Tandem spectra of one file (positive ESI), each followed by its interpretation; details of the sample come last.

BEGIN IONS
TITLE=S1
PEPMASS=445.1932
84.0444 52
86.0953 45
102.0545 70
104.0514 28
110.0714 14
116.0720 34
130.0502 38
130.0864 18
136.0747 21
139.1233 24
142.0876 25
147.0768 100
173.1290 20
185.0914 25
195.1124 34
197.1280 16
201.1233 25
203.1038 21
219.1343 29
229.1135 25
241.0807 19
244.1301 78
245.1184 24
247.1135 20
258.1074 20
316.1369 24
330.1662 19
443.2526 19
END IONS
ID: By mass alone: 130.0502 C5H8NO3+, 102.0545 C4H8NO2+, 84.0444 C4H6NO+. Possible markers: 84.0444 (glutamate or glutamine fragment). Formula: undetermined. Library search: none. tR 1.9 min.

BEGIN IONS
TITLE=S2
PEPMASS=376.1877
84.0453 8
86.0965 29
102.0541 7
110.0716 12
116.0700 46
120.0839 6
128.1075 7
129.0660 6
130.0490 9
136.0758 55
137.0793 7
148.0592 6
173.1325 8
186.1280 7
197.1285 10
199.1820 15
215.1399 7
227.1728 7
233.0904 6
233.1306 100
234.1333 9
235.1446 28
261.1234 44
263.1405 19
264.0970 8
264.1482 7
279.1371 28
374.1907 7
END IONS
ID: Ion formula C19H26N3O5+; adduct and structure open. tR 1.9 min.

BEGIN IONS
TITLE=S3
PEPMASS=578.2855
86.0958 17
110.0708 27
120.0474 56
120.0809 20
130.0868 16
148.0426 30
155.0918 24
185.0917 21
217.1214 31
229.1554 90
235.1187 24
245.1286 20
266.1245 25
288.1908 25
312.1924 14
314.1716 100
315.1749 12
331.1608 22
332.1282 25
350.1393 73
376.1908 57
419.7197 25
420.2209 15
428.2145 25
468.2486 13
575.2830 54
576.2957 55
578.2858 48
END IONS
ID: Likely formula C24H43N5O9S ([M+H]+, ion C24H44N5O9S+). tR 2.1 min.
Chance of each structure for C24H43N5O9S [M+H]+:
- CC(C)CC(NC(=O)C1CCCN1C(=O)C(CCS(C)=O)NC(=O)C(NC(=O)C(N)C(C)O)C(C)O)C(=O)O (in silico): 0.07
- CCC(C)C(NC(=O)C1CCCN1C(=O)C(CCS(C)=O)NC(=O)C(NC(=O)C(N)C(C)O)C(C)O)C(=O)O (in silico): 0.03
- something else: 0.90

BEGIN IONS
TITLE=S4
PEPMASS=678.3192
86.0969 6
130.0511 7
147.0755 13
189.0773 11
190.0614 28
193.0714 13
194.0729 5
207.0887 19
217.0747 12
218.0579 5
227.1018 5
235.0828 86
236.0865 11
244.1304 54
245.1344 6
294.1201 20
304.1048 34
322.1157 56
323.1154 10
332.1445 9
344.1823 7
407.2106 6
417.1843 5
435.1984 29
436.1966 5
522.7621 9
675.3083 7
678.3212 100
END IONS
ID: Peaks explained: 227.1018 C10H15N2O4+, 207.0887 C9H11N4O2+, 190.0614 C9H8N3O2+, 189.0773 C9H9N4O+, 86.0969 C5H12N+. Likely formula C29H43N9O10 ([M+H]+, ion C29H44N9O10+). tR 1.8 min.

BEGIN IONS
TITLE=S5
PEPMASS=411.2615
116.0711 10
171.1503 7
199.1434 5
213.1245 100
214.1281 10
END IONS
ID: Likely CC(C)C(N)C(=O)NC(C(=O)N1CCCC1C(=O)N1CCCC1C(=O)O)C(C)C or a close isomer (C20H34N4O5, [M+H]+). Class: Polypeptides. tR 2.0 min.
Chance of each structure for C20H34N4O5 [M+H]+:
- CC(C)C(N)C(=O)NC(C(=O)N1CCCC1C(=O)N1CCCC1C(=O)O)C(C)C: 0.78
- something else: 0.22

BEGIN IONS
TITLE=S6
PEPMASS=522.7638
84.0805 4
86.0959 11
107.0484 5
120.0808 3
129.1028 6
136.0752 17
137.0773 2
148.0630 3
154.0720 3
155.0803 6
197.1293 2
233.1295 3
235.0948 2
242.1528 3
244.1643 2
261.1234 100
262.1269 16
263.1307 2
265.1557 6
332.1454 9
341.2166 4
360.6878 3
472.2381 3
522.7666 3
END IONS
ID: By mass alone: 129.1028 C6H13N2O+, 86.0959 C5H12N+. Formula: undetermined. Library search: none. tR 1.7 min.

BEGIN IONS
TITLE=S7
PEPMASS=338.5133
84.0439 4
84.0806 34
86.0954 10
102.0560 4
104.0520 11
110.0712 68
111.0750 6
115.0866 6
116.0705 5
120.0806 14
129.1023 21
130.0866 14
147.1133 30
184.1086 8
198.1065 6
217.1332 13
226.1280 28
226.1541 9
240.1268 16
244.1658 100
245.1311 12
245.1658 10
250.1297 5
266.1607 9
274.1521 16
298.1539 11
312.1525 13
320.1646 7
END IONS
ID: By mass alone: 120.0806 C8H10N+, 86.0954 C5H12N+, 84.0806 C5H10N+. Possible markers: 84.0806 (lysine or pipecolate immonium). Formula: undetermined. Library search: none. tR 2.1 min.

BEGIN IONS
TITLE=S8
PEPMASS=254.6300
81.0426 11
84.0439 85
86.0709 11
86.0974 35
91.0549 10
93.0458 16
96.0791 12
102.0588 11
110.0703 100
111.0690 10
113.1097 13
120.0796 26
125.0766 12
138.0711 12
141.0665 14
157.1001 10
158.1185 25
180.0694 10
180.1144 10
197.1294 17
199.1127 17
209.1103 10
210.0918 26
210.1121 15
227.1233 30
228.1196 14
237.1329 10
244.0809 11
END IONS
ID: Formula: undetermined. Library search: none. tR 1.9 min.

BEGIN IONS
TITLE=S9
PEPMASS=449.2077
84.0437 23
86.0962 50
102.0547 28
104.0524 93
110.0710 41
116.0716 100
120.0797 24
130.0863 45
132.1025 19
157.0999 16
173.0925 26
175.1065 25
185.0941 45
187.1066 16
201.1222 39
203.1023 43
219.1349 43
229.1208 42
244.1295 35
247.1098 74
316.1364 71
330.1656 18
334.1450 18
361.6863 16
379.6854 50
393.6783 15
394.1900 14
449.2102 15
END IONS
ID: Likely formula C18H32N4O7S ([M+H]+, ion C18H33N4O7S+). This scan alone may not settle the call. tR 1.9 min.
Chance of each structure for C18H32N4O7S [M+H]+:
- CSCCC(NC(=O)C(NC(=O)C(N)C(C)O)C(C)O)C(=O)N1CCCC1C(=O)O: 0.24
- something else: 0.76

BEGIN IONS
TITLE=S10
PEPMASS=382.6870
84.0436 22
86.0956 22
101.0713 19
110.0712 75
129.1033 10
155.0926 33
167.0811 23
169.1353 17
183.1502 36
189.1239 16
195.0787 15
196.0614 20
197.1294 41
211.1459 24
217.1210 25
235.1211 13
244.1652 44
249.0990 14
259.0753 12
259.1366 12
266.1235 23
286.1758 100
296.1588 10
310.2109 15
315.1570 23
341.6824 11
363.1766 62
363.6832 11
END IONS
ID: By mass alone: 129.1033 C6H13N2O+, 101.0713 C4H9N2O+, 86.0956 C5H12N+. Possible markers: 86.0956 (leucine or isoleucine immonium). Formula: undetermined. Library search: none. tR 2.0 min.

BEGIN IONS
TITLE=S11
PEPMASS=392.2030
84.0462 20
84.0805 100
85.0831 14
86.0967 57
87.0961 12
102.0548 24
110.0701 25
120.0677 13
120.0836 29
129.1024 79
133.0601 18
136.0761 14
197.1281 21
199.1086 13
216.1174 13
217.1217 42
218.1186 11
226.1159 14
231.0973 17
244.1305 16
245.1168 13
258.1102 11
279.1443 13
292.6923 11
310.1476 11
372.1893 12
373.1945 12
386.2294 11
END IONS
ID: By mass alone: 102.0548 C4H8NO2+, 86.0967 C5H12N+, 84.0805 C5H10N+. Possible markers: 86.0967 (leucine or isoleucine immonium), 84.0805 (lysine or pipecolate immonium). Formula: undetermined. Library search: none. tR 1.9 min.

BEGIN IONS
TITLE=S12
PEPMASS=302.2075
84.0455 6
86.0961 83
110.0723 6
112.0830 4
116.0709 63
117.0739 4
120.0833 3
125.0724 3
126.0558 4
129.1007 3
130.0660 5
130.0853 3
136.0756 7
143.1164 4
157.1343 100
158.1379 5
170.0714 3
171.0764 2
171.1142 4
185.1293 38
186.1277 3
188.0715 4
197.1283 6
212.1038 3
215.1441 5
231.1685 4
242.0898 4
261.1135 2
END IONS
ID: Assigned ions: 185.1293 C9H17N2O2+, 157.1343 C8H17N2O+, 136.0756 C8H10NO+, 116.0709 C5H10NO2+, 86.0961 C5H12N+, 84.0455 C4H6NO+. [M+H]+ of C14H27N3O4; a weak lead is Ala-Ile-Val, CCC(C)C(NC(=O)C(C)N)C(=O)NC(C(=O)O)C(C)C or something close to it. tR 1.8 min.
Chance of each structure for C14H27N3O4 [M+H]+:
- Ala-Ile-Val, CCC(C)C(NC(=O)C(C)N)C(=O)NC(C(=O)O)C(C)C: 0.52
- Ala-Leu-Val, CC(C)CC(NC(=O)C(C)N)C(=O)NC(C(=O)O)C(C)C: 0.06
- something else: 0.42

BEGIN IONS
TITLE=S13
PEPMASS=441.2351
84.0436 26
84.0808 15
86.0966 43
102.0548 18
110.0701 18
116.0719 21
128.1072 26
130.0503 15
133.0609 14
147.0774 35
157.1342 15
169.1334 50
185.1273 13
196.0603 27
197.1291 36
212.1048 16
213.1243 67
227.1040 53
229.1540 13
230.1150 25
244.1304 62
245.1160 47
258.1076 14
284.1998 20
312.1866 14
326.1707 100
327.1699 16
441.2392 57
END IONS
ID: By mass alone: 102.0548 C4H8NO2+, 86.0966 C5H12N+, 84.0808 C5H10N+. Possible markers: 86.0966 (leucine or isoleucine immonium). Formula: undetermined. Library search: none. tR 2.0 min.

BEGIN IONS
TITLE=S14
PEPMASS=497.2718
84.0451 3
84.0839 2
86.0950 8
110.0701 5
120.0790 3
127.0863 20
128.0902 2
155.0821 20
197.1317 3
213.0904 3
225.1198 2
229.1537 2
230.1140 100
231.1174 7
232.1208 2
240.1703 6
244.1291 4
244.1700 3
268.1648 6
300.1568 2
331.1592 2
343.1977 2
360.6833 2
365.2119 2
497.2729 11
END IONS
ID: [M+H]+ of C22H36N6O7; a weak lead is CCC(C)C(NC(=O)C1CCCN1C(=O)CN)C(=O)N1CCCC1C(=O)NC(CC(N)=O)C(=O)O or something close to it. Class: Polypeptides. tR 1.8 min.
Chance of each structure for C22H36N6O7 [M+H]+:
- CCC(C)C(NC(=O)C1CCCN1C(=O)CN)C(=O)N1CCCC1C(=O)NC(CC(N)=O)C(=O)O: 0.30
- CC(C)CC(NC(=O)C1CCCN1C(=O)CN)C(=O)N1CCCC1C(=O)NC(CC(N)=O)C(=O)O (in silico): 0.10
- something else: 0.60

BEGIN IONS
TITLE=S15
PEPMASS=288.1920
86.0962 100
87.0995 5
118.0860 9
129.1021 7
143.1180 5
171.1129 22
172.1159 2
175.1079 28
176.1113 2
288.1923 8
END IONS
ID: Fragments: 175.1079 C7H15N2O3+, 171.1129 C8H15N2O2+, 143.1180 C7H15N2O+, 129.1021 C6H13N2O+, 118.0860 C5H12NO2+, 86.0962 C5H12N+. [M+H]+ of C13H25N3O4; a weak lead is Ile-Gly-Val, CCC(C)C(N)C(=O)NCC(=O)NC(C(=O)O)C(C)C or something close to it. Class: Polypeptides. tR 2.1 min.
Chance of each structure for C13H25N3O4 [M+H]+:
- Ile-Gly-Val, CCC(C)C(N)C(=O)NCC(=O)NC(C(=O)O)C(C)C: 0.56
- Leu-Gly-Val, CC(C)CC(N)C(=O)NCC(=O)NC(C(=O)O)C(C)C: 0.06
- something else: 0.38

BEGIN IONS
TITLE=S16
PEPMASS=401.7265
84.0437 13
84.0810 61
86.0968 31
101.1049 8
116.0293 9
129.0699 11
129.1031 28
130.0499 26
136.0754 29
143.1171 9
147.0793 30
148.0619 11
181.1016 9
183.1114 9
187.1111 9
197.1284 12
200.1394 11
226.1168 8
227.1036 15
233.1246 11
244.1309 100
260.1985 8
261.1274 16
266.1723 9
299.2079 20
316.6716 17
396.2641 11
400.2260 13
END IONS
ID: By mass alone: 129.1031 C6H13N2O+, 86.0968 C5H12N+, 84.0810 C5H10N+. Possible markers: 86.0968 (leucine or isoleucine immonium), 84.0810 (lysine or pipecolate immonium). Formula: undetermined. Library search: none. tR 2.0 min.

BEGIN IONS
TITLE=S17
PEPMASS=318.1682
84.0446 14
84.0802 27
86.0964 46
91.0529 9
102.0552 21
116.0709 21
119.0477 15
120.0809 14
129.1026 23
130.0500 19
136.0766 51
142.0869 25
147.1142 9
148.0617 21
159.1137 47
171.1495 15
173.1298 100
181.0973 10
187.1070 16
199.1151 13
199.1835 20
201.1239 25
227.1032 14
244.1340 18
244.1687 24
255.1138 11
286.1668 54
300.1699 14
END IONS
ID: Mass differences fit C3H9NO2 to 227.1032. Fragments: 201.1239 C9H17N2O3+, 159.1137 C7H15N2O2+, 142.0869 C7H12NO2+, 136.0766 C8H10NO+, 86.0964 C5H12N+, 84.0802 C5H10N+. Likely formula C13H23N3O6 ([M+H]+, ion C13H24N3O6+). tR 1.7 min.

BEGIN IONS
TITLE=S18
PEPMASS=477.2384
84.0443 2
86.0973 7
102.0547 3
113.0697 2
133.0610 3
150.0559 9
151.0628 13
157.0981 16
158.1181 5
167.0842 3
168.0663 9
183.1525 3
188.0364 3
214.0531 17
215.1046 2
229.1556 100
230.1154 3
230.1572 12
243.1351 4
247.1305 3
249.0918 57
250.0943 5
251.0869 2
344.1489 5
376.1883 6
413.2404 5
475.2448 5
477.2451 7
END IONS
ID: Peaks explained: 229.1556 C11H21N2O3+, 214.0531 C9H12NO3S+, 168.0663 C8H10NO3+, 157.0981 C7H13N2O2+, 150.0559 C8H8NO2+, 86.0973 C5H12N+. Likely formula C20H36N4O7S ([M+H]+, ion C20H37N4O7S+). Class: Polypeptides. tR 2.0 min.
Chance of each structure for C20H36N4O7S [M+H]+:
- CCC(C)C(NC(=O)C1CCCN1C(=O)C(CCS(C)=O)NC(=O)C(N)C(C)O)C(=O)O (in silico): 0.08
- CC(C)CC(NC(=O)C1CCCN1C(=O)C(CCS(C)=O)NC(=O)C(N)C(C)O)C(=O)O (in silico): 0.03
- something else: 0.89

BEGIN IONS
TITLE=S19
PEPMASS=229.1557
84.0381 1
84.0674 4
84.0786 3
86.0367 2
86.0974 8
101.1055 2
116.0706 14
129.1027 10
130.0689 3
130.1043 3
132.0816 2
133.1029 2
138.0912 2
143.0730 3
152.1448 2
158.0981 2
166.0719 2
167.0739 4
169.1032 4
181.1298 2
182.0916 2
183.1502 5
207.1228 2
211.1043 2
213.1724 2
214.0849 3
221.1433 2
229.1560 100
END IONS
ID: Mass differences fit CH2O2 to 183.1502, C3H9NO2 to 138.0912. Tentative composition C11H21N2O3+. Class: Carboxylic acids and derivatives. tR 1.7 min.

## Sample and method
Source: Escherichia coli
Mass spectrometer: maXis 4G
Preparation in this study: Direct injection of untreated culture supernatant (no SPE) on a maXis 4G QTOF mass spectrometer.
Study design: Bacterial isolates cultured from American Gut bloom samples on a plate were analysed by direct injection of untreated culture supernatant. The design is a survey of isolates with solvent and plate blanks, without a treatment comparison.
Sample: method: direct injection, maXis 4G; extract: untreated, no SPE; setting: American Gut bloom isolates; material: culture supernatant
Study: AMG Bloom Attack untreated supernatant
